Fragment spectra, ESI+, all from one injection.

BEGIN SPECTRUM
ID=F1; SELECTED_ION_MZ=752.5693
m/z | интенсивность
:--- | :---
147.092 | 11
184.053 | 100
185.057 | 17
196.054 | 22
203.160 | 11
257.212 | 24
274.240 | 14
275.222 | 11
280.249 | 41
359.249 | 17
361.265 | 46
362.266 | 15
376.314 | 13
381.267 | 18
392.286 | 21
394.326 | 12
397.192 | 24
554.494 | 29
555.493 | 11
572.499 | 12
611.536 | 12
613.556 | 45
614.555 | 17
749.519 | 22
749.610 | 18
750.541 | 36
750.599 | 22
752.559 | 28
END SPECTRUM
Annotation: Unknown. Retention time: 9.4 min.

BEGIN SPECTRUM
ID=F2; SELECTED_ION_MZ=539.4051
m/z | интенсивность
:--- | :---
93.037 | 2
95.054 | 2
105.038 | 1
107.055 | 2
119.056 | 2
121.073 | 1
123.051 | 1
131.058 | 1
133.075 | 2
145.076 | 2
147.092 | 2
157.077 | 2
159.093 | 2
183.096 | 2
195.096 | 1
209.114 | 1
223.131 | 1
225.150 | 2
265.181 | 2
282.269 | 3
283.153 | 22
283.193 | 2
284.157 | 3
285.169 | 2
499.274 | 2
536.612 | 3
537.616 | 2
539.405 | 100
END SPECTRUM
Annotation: By mass alone: 145.076 C9H9N2+. Retention time: 9.7 min.

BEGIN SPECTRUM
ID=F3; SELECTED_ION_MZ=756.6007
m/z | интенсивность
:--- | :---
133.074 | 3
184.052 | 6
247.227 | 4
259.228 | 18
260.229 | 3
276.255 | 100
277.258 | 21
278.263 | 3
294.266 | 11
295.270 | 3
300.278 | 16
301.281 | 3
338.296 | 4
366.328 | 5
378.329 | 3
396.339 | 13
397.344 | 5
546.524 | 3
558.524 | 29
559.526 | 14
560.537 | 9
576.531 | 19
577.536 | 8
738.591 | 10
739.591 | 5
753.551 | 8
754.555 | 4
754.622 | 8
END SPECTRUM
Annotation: Tentative composition C43H82NO9+. This scan alone may not settle the call. Retention time: 9.9 min.

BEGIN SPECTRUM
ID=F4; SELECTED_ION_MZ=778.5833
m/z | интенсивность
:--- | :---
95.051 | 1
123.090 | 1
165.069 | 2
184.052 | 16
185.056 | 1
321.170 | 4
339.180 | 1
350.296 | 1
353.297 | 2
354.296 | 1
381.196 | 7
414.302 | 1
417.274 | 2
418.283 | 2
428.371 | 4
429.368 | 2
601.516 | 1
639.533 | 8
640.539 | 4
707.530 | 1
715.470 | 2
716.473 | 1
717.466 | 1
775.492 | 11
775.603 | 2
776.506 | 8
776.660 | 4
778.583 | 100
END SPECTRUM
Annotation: Tentative composition C43H81NNaO9+. Another ion of the same compound would help confirm this. Retention time: 9.9 min.

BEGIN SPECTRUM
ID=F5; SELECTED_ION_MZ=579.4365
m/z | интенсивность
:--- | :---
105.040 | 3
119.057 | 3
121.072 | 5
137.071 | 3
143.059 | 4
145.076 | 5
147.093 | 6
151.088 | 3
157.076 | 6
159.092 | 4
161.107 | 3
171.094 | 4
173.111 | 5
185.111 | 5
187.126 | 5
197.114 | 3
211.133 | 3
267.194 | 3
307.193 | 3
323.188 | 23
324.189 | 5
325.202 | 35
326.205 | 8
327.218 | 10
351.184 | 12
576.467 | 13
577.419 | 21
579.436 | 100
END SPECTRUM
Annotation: By mass alone: 161.107 C10H13N2+, 157.076 C10H9N2+, 145.076 C9H9N2+, 137.071 C7H9N2O+. Retention time: 9.9 min.

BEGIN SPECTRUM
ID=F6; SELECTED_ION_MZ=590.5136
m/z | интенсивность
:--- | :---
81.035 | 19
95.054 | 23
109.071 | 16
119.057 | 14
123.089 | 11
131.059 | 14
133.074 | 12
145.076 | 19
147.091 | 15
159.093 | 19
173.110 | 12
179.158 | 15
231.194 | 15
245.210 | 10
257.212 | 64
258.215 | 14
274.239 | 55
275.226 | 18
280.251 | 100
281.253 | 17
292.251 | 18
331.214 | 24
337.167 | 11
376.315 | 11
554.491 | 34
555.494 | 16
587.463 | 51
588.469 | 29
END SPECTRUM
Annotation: Losses from the precursor: 2 H2O to 554.491. By mass alone: 145.076 C9H9N2+. Retention time: 10.0 min.

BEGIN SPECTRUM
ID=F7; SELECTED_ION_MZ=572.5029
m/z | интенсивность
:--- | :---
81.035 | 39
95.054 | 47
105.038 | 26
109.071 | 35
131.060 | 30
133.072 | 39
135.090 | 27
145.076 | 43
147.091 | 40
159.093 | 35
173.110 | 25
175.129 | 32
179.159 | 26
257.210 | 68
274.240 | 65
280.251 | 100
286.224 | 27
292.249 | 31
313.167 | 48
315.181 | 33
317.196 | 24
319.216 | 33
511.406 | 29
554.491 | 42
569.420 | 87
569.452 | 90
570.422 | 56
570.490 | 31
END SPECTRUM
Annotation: Losses from the precursor: H2O to 554.491. By mass alone: 145.076 C9H9N2+, 131.060 C8H7N2+. Retention time: 10.1 min.

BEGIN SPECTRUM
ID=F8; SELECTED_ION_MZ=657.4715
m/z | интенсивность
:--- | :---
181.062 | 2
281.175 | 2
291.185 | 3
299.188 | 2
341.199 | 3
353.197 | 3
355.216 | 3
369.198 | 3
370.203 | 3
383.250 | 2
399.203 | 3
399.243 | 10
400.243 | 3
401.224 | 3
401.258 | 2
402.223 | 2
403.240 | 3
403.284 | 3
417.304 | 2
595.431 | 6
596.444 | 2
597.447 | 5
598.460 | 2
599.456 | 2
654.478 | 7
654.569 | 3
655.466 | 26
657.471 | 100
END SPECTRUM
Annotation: Tentative composition C38H66NaO7+. This scan alone may not settle the call. Retention time: 10.1 min.

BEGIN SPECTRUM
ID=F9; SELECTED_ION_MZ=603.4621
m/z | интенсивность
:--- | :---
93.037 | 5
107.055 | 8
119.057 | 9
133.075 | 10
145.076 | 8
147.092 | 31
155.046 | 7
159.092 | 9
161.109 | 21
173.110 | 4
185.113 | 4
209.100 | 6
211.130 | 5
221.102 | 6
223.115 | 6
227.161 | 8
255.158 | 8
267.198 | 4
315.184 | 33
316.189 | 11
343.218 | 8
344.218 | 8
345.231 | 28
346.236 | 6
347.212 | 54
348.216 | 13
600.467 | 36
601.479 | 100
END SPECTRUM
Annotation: By mass alone: 155.046 C6H7N2O3+, 145.076 C9H9N2+. Retention time: 10.2 min.

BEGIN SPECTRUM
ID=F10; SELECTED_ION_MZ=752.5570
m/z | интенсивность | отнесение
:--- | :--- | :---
93.037 | 4 | 
95.054 | 5 | 
105.039 | 4 | 
107.055 | 5 | 
119.057 | 7 | 
129.027 | 4 | 
133.074 | 5 | 
135.089 | 4 | 
147.091 | 7 | 
185.111 | 4 | 
203.161 | 12 | 
269.213 | 7 | 
294.303 | 13 | 
307.289 | 14 | 
313.261 | 6 | 
330.270 | 6 | 
361.265 | 100 | 
362.269 | 27 | 
392.284 | 32 | 
393.288 | 11 | 
495.290 | 19 | 
496.289 | 5 | 
497.305 | 48 | C27H46O6P+
498.309 | 12 | 
611.537 | 12 | 
612.543 | 5 | 
749.541 | 5 | 
750.543 | 4 | 
END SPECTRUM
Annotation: Tentative composition C43H79NO7P+. This scan alone may not settle the call. Retention time: 10.3 min.

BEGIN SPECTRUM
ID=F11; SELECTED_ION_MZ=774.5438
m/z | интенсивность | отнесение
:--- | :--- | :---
120.938 | 38 | 
121.073 | 5 | 
145.972 | 9 | 
163.985 | 68 | 
184.052 | 48 | 
262.241 | 10 | 
263.241 | 6 | 
307.287 | 21 | 
308.293 | 7 | C18H39NNaO+
414.271 | 7 | 
445.264 | 6 | 
463.219 | 30 | 
464.220 | 8 | 
607.433 | 9 | 
608.442 | 7 | 
611.536 | 16 | C39H72NaO3+ loss of C4H6NO4P
612.544 | 8 | 
633.523 | 47 | 
634.524 | 18 | 
635.529 | 5 | 
651.534 | 8 | 
731.499 | 100 | C41H73NaO7P+ loss of C2H5N
732.505 | 60 | C41H74NaO7P+•
733.504 | 15 | 
770.638 | 6 | 
771.636 | 22 | 
772.620 | 15 | 
774.543 | 96 | C43H78NNaO7P+ precursor
END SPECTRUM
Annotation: Tentative composition C43H78NNaO7P+. Another ion of the same compound would help confirm this. Retention time: 10.3 min.

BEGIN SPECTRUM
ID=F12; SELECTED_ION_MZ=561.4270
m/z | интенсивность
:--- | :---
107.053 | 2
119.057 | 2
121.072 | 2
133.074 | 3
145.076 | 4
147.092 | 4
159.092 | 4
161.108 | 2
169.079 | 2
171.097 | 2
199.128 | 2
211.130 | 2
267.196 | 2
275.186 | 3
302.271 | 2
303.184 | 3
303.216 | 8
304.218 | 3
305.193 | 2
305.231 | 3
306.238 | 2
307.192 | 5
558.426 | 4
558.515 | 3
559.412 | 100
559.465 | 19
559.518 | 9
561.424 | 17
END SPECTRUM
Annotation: Formula candidates: C33H57N2O5+ 0.27. Retention time: 10.4 min.

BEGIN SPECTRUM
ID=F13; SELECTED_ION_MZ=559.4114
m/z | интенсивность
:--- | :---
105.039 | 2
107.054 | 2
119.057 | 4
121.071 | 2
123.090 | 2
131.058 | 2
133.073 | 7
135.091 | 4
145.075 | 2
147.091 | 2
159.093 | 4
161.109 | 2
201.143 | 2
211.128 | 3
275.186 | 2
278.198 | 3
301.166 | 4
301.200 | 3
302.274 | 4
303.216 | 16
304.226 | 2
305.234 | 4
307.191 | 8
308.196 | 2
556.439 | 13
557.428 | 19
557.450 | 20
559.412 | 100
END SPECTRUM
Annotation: Unknown. Retention time: 10.4 min.

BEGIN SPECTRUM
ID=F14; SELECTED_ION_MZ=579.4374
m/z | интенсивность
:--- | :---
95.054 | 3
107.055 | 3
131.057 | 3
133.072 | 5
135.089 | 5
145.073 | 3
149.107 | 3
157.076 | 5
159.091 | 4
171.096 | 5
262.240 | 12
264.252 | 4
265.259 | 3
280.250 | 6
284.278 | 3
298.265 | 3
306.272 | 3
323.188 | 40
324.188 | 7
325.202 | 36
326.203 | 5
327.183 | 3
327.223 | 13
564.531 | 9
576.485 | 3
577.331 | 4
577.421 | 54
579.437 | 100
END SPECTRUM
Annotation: By mass alone: 157.076 C10H9N2+. Retention time: 10.5 min.

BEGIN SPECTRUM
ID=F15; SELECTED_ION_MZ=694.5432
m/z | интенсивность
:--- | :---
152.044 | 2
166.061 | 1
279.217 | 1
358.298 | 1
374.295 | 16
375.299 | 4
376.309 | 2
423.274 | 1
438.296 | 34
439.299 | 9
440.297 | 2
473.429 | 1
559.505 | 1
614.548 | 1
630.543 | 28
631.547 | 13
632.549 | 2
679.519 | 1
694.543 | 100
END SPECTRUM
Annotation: Reads as inorganic or metal-containing ion. This scan alone may not settle the call. Retention time: 10.7 min.

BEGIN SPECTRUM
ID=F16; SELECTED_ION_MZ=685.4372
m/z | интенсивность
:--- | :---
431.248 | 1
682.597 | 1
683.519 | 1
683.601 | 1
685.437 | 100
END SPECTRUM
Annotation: The ion is C42H63NaO4P+. Another ion of the same compound would help confirm this. Retention time: 11.1 min.

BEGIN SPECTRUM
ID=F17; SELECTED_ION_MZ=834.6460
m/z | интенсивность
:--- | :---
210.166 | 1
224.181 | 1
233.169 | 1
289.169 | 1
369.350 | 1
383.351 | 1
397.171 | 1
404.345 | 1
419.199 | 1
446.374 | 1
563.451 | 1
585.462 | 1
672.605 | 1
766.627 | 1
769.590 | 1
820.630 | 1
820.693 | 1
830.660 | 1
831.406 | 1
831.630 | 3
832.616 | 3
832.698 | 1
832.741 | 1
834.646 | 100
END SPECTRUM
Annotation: Tentative composition C47H89NNaO9+. Another ion of the same compound would help confirm this. Retention time: 11.2 min.

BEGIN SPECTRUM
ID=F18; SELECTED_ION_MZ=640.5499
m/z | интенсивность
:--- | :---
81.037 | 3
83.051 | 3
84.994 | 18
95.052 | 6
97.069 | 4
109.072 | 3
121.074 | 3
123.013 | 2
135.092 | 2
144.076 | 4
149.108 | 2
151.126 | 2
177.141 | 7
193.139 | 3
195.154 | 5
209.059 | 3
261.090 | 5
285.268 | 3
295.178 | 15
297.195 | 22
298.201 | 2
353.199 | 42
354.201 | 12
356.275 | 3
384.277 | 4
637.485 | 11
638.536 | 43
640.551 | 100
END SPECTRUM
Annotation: By mass alone: 149.108 C9H13N2+, 144.076 C5H10N3O2+, 135.092 C8H11N2+. Retention time: 11.3 min.

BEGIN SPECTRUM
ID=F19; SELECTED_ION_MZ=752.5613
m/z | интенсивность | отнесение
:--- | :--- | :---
91.021 | 3 | 
93.037 | 4 | 
95.053 | 5 | 
105.039 | 4 | 
119.057 | 5 | 
121.072 | 4 | 
129.028 | 4 | 
131.059 | 4 | 
133.074 | 5 | 
147.093 | 3 | 
171.096 | 4 | 
203.159 | 10 | 
269.213 | 5 | 
294.303 | 10 | 
307.289 | 12 | 
308.291 | 6 | 
321.303 | 3 | 
330.268 | 3 | 
349.187 | 3 | 
361.265 | 100 | 
362.268 | 29 | 
363.271 | 4 | 
392.286 | 32 | 
393.289 | 6 | 
466.322 | 3 | 
611.538 | 10 | C41H71O3+ loss of C2H8NO4P
612.539 | 6 | 
752.564 | 3 | C43H79NO7P+ precursor
END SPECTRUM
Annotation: Tentative composition C43H79NO7P+. This scan alone may not settle the call. Retention time: 12.1 min.

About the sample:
Species: Sarcophyton glaucum
MS platform: maXis
Study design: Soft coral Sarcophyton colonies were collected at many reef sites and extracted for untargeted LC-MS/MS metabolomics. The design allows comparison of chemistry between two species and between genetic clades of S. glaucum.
Latitude and longitude as deposited: 7.27 N, 134.53 E
Method: C18 reverse phase, ESI positive, maXis
Genotype: clade F
Extract: dichloromethane-methanol (1:1)
Material: soft coral tissue, dried
Study: Sarcophyton coral samples from Palau
